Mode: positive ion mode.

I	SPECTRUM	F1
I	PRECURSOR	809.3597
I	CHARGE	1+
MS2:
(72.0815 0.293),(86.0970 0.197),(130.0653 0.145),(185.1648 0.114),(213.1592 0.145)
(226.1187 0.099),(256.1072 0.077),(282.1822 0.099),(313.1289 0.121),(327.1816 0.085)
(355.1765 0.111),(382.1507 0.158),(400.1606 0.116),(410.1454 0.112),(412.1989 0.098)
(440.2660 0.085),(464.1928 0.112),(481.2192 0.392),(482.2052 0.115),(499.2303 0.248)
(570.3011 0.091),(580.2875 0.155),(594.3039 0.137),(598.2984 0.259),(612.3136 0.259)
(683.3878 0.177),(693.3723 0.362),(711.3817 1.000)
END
Mass differences fit H3PO4 to 711.3817. Low-mass fragments fit 130.0653 C9H8N+, 86.0970 C5H12N+. Commonly read as 86.0970 (leucine or isoleucine immonium), though other structures fit. RT = 5.9 min

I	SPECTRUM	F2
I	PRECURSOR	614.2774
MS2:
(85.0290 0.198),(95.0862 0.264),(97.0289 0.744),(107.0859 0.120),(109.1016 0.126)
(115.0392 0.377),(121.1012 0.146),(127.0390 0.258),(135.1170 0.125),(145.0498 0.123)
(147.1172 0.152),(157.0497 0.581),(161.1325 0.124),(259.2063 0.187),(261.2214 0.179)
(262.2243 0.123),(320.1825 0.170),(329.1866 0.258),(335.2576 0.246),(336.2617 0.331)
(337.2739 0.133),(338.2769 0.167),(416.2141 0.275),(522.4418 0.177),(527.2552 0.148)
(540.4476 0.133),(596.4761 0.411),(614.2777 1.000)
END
Low-mass fragments fit 161.1325 C12H17+, 157.0497 C7H9O4+, 147.1172 C11H15+, 145.0498 C6H9O4+, 135.1170 C10H15+, 127.0390 C6H7O3+, 121.1012 C9H13+, 115.0392 C5H7O3+, 109.1016 C8H13+, 107.0859 C8H11+, 97.0289 C5H5O2+. RT = 6.9 min

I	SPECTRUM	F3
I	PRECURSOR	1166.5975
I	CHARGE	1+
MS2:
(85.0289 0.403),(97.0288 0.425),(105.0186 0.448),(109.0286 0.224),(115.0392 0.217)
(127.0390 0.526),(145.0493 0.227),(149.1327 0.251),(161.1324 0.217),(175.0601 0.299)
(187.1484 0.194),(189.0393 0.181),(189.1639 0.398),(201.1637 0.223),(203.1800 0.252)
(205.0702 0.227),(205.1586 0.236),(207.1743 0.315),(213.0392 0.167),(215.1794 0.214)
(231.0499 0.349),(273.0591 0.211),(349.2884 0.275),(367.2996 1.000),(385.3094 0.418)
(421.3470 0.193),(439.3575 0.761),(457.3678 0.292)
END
Ion formula probably C55H92NO25+. Confidence 0.61. RT = 6.0 min.
Ranked candidates for C55H88O25 [M+NH4]+: CC(=O)OC1C(O)C(C)OC(OC2C(O)C3(CO)C(O)CC4(C)C(=CCC5C6(C)CCC(OC7OC(C(=O)O)C(O)C(OC8OC(CO)C(O)C8O)C7OC7OC(CO)C(O)C(O)C7O)C(C)(C)C6CCC54C)C3CC2(C)C)C1O: 4%; COC(=O)C1(C)CCC2(C(=O)OC3OC(CO)C(O)C(O)C3O)CCC3(C)C(=CCC4C5(C)CCC(OC6OC(CO)C(OC7OC(CO)C(O)C(O)C7O)C(O)C6OC6OC(CO)C(O)C(O)C6O)C(C)(C)C5CCC43C)C2C1: 3%; CC(=O)OC1C(OC2OC(C)C(O)C(O)C2O)C(C)(C)CC2C3=CCC4C5(C)CCC(OC6OC(C(=O)O)C(O)C(OC7OC(CO)C(O)C7O)C6OC6OC(CO)C(O)C(O)C6O)C(C)(C)C5CCC4(C)C3(C)CC(O)C21CO: 3%; none of these: 90%
Fragment ions: 85.0289 C4H5O2+; 97.0288 C5H5O2+; 105.0186 C3H5O4+; 109.0286 C6H5O2+; 115.0392 C5H7O3+; 127.0390 C6H7O3+; 145.0493 C6H9O4+; 149.1327 C11H17+; 161.1324 C12H17+; 175.0601 C7H11O5+; 187.1484 C14H19+; 189.0393 C7H9O6+; 189.1639 C14H21+; 201.1637 C15H21+; 203.1800 C15H23+; 205.0702 C8H13O6+; 205.1586 C14H21O+; 207.1743 C14H23O+; 213.0392 C9H9O6+; 215.1794 C16H23+; 231.0499 C9H11O7+; 349.2884 C26H37+; 367.2996 C26H39O+; 385.3094 C26H41O2+; 421.3470 C30H45O+; 439.3575 C30H47O2+; 457.3678 C30H49O3+

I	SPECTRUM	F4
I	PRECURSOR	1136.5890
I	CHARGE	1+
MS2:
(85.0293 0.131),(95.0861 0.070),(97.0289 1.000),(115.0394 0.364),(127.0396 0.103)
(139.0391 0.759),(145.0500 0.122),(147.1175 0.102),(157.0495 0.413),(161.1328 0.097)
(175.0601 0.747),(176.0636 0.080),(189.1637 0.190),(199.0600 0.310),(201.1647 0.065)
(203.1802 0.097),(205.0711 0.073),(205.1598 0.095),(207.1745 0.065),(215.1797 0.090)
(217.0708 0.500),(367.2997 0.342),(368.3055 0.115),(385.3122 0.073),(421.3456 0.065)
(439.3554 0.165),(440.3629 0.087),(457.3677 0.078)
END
Low-mass fragments fit 161.1328 C12H17+, 157.0495 C7H9O4+, 145.0500 C6H9O4+, 139.0391 C7H7O3+, 115.0394 C5H7O3+, 97.0289 C5H5O2+, 95.0861 C7H11+. RT = 6.3 min

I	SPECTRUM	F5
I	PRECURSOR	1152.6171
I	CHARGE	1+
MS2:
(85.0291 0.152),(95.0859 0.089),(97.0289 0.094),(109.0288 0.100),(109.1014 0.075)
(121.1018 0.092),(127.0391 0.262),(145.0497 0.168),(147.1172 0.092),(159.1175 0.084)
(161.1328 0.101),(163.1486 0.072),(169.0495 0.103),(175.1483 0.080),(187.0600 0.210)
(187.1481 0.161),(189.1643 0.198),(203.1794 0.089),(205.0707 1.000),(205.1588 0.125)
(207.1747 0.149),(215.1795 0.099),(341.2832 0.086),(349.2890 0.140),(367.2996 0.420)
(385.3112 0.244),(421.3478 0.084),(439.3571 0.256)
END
Likely formula C55H90O24 ([M+NH4]+, ion C55H94NO24+). Confidence 0.82. RT = 6.2 min.
Ranked candidates for C55H90O24 [M+NH4]+: Yesanchinoside j, CC(=O)OCC1OC(OC2CCC3(C)C(=CC(O)C4(C)C3CC(O)C3C(C(C)(CCC=C(C)C)OC5OC(COC6OCC(O)C(O)C6O)C(O)C(O)C5O)CCC34C)C2(C)C)C(OC2OC(CO)C(O)C(O)C2O)C(O)C1O: 15%; none of these: 85%
Fragment ions: 85.0291 C4H5O2+; 95.0859 C7H11+; 97.0289 C5H5O2+; 109.0288 C6H5O2+; 109.1014 C8H13+; 121.1018 C9H13+; 127.0391 C6H7O3+; 145.0497 C6H9O4+; 147.1172 C11H15+; 159.1175 C12H15+; 161.1328 C12H17+; 163.1486 C12H19+; 169.0495 C8H9O4+; 175.1483 C13H19+; 187.0600 C8H11O5+; 187.1481 C14H19+; 189.1643 C14H21+; 203.1794 C15H23+; 205.0707 C8H13O6+; 205.1588 C14H21O+; 207.1747 C14H23O+; 215.1795 C16H23+; 341.2832 C24H37O+; 349.2890 C26H37+; 367.2996 C26H39O+; 385.3112 C26H41O2+; 421.3478 C30H45O+; 439.3571 C30H47O2+

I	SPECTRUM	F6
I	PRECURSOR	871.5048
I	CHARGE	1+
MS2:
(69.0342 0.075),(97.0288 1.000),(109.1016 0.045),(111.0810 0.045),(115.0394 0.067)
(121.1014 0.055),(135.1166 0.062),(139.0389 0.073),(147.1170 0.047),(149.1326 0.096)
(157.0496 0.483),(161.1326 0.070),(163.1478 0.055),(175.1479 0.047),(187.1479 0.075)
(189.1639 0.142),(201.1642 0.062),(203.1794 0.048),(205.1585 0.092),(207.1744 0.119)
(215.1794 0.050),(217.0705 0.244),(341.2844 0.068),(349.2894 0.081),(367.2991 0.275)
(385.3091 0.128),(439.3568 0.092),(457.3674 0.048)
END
Tentatively Agroastragaloside I, CC(=O)OC1C(O)COC(OC2CCC34CC35CCC3(C)C(C(C)CCC(O)C(C)(C)O)C(O)CC3(C)C5CC(OC3OC(CO)C(O)C(O)C3O)C4C2(C)C)C1OC(C)=O or a related isomer (C45H74O16, [M+H]+). Confidence 0.50. RT = 6.4 min.
Fragment ions: 69.0342 C4H5O+; 97.0288 C5H5O2+; 109.1016 C8H13+; 111.0810 C7H11O+; 115.0394 C5H7O3+; 121.1014 C9H13+; 135.1166 C10H15+; 139.0389 C7H7O3+; 147.1170 C11H15+; 149.1326 C11H17+; 157.0496 C7H9O4+; 161.1326 C12H17+; 163.1478 C12H19+; 175.1479 C13H19+; 187.1479 C14H19+; 189.1639 C14H21+; 201.1642 C15H21+; 203.1794 C15H23+; 205.1585 C14H21O+; 207.1744 C14H23O+; 215.1794 C16H23+; 217.0705 C9H13O6+; 341.2844 C24H37O+; 349.2894 C26H37+; 367.2991 C26H39O+; 439.3568 C30H47O2+; 457.3674 C30H49O3+

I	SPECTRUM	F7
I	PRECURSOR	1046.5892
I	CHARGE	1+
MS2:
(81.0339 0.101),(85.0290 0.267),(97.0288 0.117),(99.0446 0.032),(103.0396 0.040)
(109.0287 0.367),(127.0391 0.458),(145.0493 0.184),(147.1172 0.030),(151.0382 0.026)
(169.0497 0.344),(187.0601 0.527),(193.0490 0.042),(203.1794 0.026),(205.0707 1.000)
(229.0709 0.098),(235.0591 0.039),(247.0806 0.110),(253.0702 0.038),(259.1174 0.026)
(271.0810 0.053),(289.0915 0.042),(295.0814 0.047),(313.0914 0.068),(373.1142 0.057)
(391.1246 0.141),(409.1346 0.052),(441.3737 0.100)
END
Ion formula probably C52H88NO20+. Likely class: Prenol lipids. Confidence 0.60. RT = 6.1 min.
Fragment ions: 81.0339 C5H5O+; 85.0290 C4H5O2+; 97.0288 C5H5O2+; 103.0396 C4H7O3+; 109.0287 C6H5O2+; 127.0391 C6H7O3+; 145.0493 C6H9O4+; 169.0497 C8H9O4+; 187.0601 C8H11O5+; 193.0490 C10H9O4+; 205.0707 C8H13O6+; 229.0709 C10H13O6+; 247.0806 C10H15O7+; 271.0810 C12H15O7+; 289.0915 C12H17O8+; 295.0814 C14H15O7+; 313.0914 C14H17O8+; 373.1142 C16H21O10+; 391.1246 C16H23O11+; 409.1346 C16H25O12+; 441.3737 C30H49O2+

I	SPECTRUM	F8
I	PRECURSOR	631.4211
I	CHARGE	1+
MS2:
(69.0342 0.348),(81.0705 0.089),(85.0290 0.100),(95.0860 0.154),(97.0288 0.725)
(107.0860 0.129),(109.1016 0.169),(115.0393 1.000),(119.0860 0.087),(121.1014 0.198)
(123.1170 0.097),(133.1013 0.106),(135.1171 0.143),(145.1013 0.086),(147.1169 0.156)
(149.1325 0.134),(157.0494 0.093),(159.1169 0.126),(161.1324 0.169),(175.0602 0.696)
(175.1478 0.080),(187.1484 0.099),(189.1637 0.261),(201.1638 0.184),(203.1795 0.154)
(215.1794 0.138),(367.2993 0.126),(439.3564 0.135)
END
Likely formula C37H58O8 ([M+H]+, ion C37H59O8+). Confidence 0.84. RT = 6.9 min.
Fragment ions: 69.0342 C4H5O+; 81.0705 C6H9+; 85.0290 C4H5O2+; 95.0860 C7H11+; 97.0288 C5H5O2+; 107.0860 C8H11+; 109.1016 C8H13+; 115.0393 C5H7O3+; 119.0860 C9H11+; 121.1014 C9H13+; 123.1170 C9H15+; 133.1013 C10H13+; 135.1171 C10H15+; 145.1013 C11H13+; 147.1169 C11H15+; 149.1325 C11H17+; 157.0494 C7H9O4+; 159.1169 C12H15+; 161.1324 C12H17+; 175.0602 C7H11O5+; 175.1478 C13H19+; 187.1484 C14H19+; 189.1637 C14H21+; 201.1638 C15H21+; 203.1795 C15H23+; 215.1794 C16H23+; 367.2993 C26H39O+; 439.3564 C30H47O2+ loss of C7H12O6

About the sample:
Organism or sample type: Asplenium musifolium
MS platform: Orbitrap Fusion
Setting: botanical garden, adult live plants
Material: leaf
Study: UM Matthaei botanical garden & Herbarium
